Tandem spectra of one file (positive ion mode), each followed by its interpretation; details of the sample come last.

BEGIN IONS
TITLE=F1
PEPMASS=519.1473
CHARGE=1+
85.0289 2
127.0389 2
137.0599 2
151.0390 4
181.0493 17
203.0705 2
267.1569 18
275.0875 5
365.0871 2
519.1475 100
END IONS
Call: Fragments with one fitting formula: 85.0289 C4H5O2+. Candidate ion formulas, none certain: C23H28NaO12+ 0.27. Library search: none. Eluted at 2.5 min.

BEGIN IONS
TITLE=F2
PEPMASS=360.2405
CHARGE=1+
99.0442 100 C5H7O2+
107.0857 32 C8H11+
109.0650 44 C7H9O+
123.0807 35
125.0962 32
181.0498 56 C9H9O4+
289.1798 34 C18H25O3+
307.1535 33
307.1900 53 C18H27O4+
325.1642 57
END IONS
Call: C18H34NO6+; most likely C18H30O6 as [M+NH4]+. No structure assigned. Eluted at 2.8 min.

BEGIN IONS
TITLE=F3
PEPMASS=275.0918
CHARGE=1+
95.0856 6 C7H11+
99.0442 8 C5H7O2+
107.0493 100 C7H7O+
119.0857 8 C9H11+
123.0806 7
133.1013 14
141.0911 16
147.1170 11
169.0498 16 C8H9O4+
179.1071 9
END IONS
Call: C15H15O5+; most likely C15H14O5 as [M+H]+. No structure assigned. A better scan would help confirm this. Eluted at 2.9 min.
Ranked candidates for C15H14O5 [M+H]+: phloretin, O=C(CCc1ccc(O)cc1)c1c(O)cc(O)cc1O: 29%; other: 71%

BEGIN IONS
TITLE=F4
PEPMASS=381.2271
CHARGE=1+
93.0701 40 C7H9+
95.0857 57 C7H11+
99.0441 68 C5H7O2+
107.0858 48 C8H11+
109.1015 44 C8H13+
123.0419 51
123.0807 50
125.0964 43
149.0967 39 C10H13O+
381.2264 100 precursor
END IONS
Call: Best ion formula, uncertain: C21H33O6+. Eluted at 3.6 min.

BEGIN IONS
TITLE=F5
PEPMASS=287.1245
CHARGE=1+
81.0701 12 C6H9+
85.0649 7 C5H9O+
93.0701 11 C7H9+
95.0856 12 C7H11+
107.0855 10 C8H11+
109.1012 7 C8H13+
121.1013 8
125.0960 9
133.1015 6
287.1254 100 precursor
END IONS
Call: Best ion formula, uncertain: C15H20NaO4+. The call may need more than this one scan. Eluted at 3.9 min.

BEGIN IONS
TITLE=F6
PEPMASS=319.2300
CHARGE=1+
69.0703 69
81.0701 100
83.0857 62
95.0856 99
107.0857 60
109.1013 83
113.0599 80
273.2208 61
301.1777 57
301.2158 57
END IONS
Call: Candidate ion formulas, none certain: C17H35O3S+ 0.89. If right, neutral C17H34O3S, [M+H]+. Assuming C17H35O3S+: fragments: 113.0599 C6H9O2+, 109.1013 C8H13+, 107.0857 C8H11+, 95.0856 C7H11+, 83.0857 C6H11+, 81.0701 C6H9+, 69.0703 C5H9+. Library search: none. Eluted at 4.6 min.

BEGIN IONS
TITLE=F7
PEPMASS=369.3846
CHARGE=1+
67.0547 11 C5H7+
69.0703 10 C5H9+
81.0702 17 C6H9+
93.0701 10 C7H9+
95.0857 17 C7H11+
107.0857 10 C8H11+
109.1014 14 C8H13+
277.2162 10
324.3263 100 C21H42NO+
369.3848 66 precursor
END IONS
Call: Tentatively Stearamidopropyl dimethylamine, CCCCCCCCCCCCCCCCCC(=O)NCCCN(C)C or a related isomer (C23H48N2O, [M+H]+). Eluted at 5.1 min.
Ranked candidates for C23H48N2O [M+H]+: Stearamidopropyl dimethylamine, CCCCCCCCCCCCCCCCCC(=O)NCCCN(C)C: 65%; N-[3-(dimethylamino)propyl]-16-methylheptadecanamide, CC(C)CCCCCCCCCCCCCCC(=O)NCCCN(C)C: 10%; other: 25%

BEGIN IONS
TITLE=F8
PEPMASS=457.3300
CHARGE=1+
69.0703 53 C5H9+
71.0860 45 C5H11+
81.0702 89 C6H9+
83.0858 47 C6H11+
93.0701 81 C7H9+
95.0857 100 C7H11+
107.0857 53 C8H11+
109.1014 77 C8H13+
121.1015 57
457.3311 82 precursor
END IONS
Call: Best ion formula, uncertain: C29H45O4+. A better scan would help confirm this. Eluted at 5.2 min.
Ranked candidates for C29H44O4 [M+H]+: CC(=CCCC(C)=CCCC1(C)CCc2c(C)c(O)c(C)c(C)c2O1)CCC=C(CO)CO: 11%; CC(=CCCC1(C)CCc2c(C)c(O)c(C)c(C)c2O1)CCC=C(C)CCCC(C)C(=O)O (in silico): 3%; other: 86%

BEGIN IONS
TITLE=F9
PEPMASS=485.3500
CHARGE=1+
81.0702 36 C6H9+
83.0858 25 C6H11+
93.0701 27 C7H9+
95.0493 54 C6H7O+
95.0857 53 C7H11+
107.0857 26 C8H11+
109.1014 37 C8H13+
153.0914 30 C9H13O2+
259.1152 100
485.3463 96 precursor
END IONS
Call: Best ion formula, uncertain: C27H49O7+. Another ion of the same compound would help confirm this. Eluted at 5.4 min.

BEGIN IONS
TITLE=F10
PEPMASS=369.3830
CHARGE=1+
57.0704 16 C4H9+
67.0547 15 C5H7+
71.0859 15 C5H11+
81.0701 32 C6H9+
95.0856 32 C7H11+
109.1013 19 C8H13+
324.3262 100 C21H42NO+
333.2788 59
351.2899 95
369.3846 66 precursor
END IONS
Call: C23H49N2O+; most likely C23H48N2O as [M+H]+. No structure assigned. Eluted at 5.4 min.
Ranked candidates for C23H48N2O [M+H]+: Stearamidopropyl dimethylamine, CCCCCCCCCCCCCCCCCC(=O)NCCCN(C)C: 47%; N-[3-(dimethylamino)propyl]-16-methylheptadecanamide, CC(C)CCCCCCCCCCCCCCC(=O)NCCCN(C)C: 25%; other: 28%

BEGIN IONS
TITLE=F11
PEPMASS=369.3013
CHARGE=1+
57.0705 15 C4H9+
67.0547 16 C5H7+
81.0702 32 C6H9+
83.0858 16 C6H11+
95.0857 36 C7H11+
109.1014 20 C8H13+
121.1013 16
324.3263 100
333.2789 60 C22H37O2+
351.2900 94 C22H39O3+
END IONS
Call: The ion is C22H41O4+. Eluted at 5.5 min.

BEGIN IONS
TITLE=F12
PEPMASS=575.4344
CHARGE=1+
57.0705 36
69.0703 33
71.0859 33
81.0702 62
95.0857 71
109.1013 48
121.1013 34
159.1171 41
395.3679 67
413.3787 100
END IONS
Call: Fragments with one fitting formula: 159.1171 C12H15+, 109.1013 C8H13+, 95.0857 C7H11+, 81.0702 C6H9+, 71.0859 C5H11+, 69.0703 C5H9+, 57.0705 C4H9+. Candidate ion formulas, none certain: C32H63O6S+ 0.16. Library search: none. Eluted at 5.6 min.

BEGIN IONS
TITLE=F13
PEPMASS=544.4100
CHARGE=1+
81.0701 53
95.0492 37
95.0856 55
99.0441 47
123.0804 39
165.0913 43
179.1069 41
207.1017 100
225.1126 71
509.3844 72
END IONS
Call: Fragments with one fitting formula: 95.0856 C7H11+, 81.0701 C6H9+. No confident formula. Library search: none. Eluted at 6.0 min.

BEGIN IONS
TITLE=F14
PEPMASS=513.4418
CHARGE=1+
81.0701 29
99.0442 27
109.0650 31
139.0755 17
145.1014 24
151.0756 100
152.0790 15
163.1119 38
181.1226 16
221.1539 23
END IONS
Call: Fragments with one fitting formula: 145.1014 C11H13+, 81.0701 C6H9+. No confident formula. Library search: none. Eluted at 6.1 min.

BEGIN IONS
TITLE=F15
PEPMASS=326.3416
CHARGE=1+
57.0704 3 C4H9+
71.0858 2 C5H11+
87.0439 3
88.0759 8 C4H10NO+
95.0853 2 C7H11+
102.0916 3 C5H12NO+
233.9003 3
261.8960 11
262.8979 2
326.3422 100 precursor
END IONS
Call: Best ion formula, uncertain: C21H44NO+. Eluted at 6.4 min.
Ranked candidates for C21H43NO [M+H]+: henicosanamide, CCCCCCCCCCCCCCCCCCCCC(N)=O: 35%; other: 65%

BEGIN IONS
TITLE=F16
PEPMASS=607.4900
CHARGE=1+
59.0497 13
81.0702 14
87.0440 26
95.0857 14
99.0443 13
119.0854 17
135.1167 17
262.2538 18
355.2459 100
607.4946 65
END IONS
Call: Fragments with one fitting formula: 135.1167 C10H15+, 119.0854 C9H11+, 99.0443 C5H7O2+, 95.0857 C7H11+, 87.0440 C4H7O2+, 81.0702 C6H9+, 59.0497 C3H7O+. Candidate ion formulas, none certain: C32H67N2O8+ 0.35. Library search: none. Eluted at 6.7 min.

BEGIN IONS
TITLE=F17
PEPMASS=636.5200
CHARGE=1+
59.0496 38 C3H7O+
81.0702 29 C6H9+
87.0441 73 C4H7O2+
95.0857 33 C7H11+
133.1008 34
151.1118 35 C10H15O+
167.1071 48 C10H15O2+
183.1016 57 C10H15O3+
195.1014 100 C11H15O3+
277.1784 33
END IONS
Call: Best ion formula, uncertain: C38H70NO6+. Another ion of the same compound would help confirm this. Eluted at 6.8 min.

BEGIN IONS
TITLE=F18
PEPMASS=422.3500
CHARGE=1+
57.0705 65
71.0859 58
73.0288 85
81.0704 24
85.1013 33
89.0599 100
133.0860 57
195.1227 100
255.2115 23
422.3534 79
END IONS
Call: Fragments with one fitting formula: 89.0599 C4H9O2+, 85.1013 C6H13+, 81.0704 C6H9+, 73.0288 C3H5O2+, 71.0859 C5H11+, 57.0705 C4H9+. Possible markers: 89.0599 (polyethylene glycol unit). Candidate ion formulas, none certain: C22H48NO6+ 0.25. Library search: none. Eluted at 7.0 min.

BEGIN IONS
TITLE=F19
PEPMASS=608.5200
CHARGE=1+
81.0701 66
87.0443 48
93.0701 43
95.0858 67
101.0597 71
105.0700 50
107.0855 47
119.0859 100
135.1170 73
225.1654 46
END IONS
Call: Fragments with one fitting formula: 135.1170 C10H15+, 119.0859 C9H11+, 107.0855 C8H11+, 105.0700 C8H9+, 95.0858 C7H11+, 93.0701 C7H9+, 87.0443 C4H7O2+, 81.0701 C6H9+. No confident formula. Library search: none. Eluted at 7.3 min.

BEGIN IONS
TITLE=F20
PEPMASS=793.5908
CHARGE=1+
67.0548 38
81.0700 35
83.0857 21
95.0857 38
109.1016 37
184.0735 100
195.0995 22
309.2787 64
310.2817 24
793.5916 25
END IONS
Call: Best ion formula, uncertain: C46H83NO7P+. The selected precursor is its M+1 isotope peak. Eluted at 7.5 min.

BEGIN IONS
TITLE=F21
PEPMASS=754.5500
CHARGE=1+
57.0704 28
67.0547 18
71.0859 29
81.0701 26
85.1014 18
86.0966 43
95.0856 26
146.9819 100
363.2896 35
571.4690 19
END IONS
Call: Fragments with one fitting formula: 95.0856 C7H11+, 86.0966 C5H12N+, 85.1014 C6H13+, 81.0701 C6H9+, 71.0859 C5H11+, 67.0547 C5H7+, 57.0704 C4H9+. No confident formula. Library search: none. Eluted at 7.7 min.

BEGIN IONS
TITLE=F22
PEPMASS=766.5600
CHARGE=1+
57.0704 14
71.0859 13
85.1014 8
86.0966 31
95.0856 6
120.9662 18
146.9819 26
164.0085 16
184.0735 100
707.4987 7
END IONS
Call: Fragments with one fitting formula: 95.0856 C7H11+, 86.0966 C5H12N+, 85.1014 C6H13+, 71.0859 C5H11+, 57.0704 C4H9+. No confident formula. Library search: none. Eluted at 7.7 min.

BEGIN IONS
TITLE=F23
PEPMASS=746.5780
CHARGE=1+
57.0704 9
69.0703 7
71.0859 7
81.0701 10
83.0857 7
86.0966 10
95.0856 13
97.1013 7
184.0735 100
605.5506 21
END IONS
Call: Fragments with one fitting formula: 97.1013 C7H13+, 95.0856 C7H11+, 86.0966 C5H12N+, 83.0857 C6H11+, 81.0701 C6H9+, 71.0859 C5H11+, 69.0703 C5H9+, 57.0704 C4H9+. No confident formula. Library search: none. Eluted at 7.7 min.

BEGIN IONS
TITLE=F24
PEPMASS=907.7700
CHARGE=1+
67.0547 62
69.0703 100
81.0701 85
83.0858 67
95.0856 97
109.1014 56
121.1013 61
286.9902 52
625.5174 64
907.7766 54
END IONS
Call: Fragments with one fitting formula: 109.1014 C8H13+, 95.0856 C7H11+, 83.0858 C6H11+, 81.0701 C6H9+, 69.0703 C5H9+, 67.0547 C5H7+. No confident formula. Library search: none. Eluted at 7.7 min.

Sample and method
Sample origin: Homo sapiens
Acquired on: Q Exactive
Run details: method: C18 positive ESI, Q Exactive; clinical group: healthy; material: vagina; extract: ethanol-water (9:1)
Dataset: Amerindians UrbanizationGradient
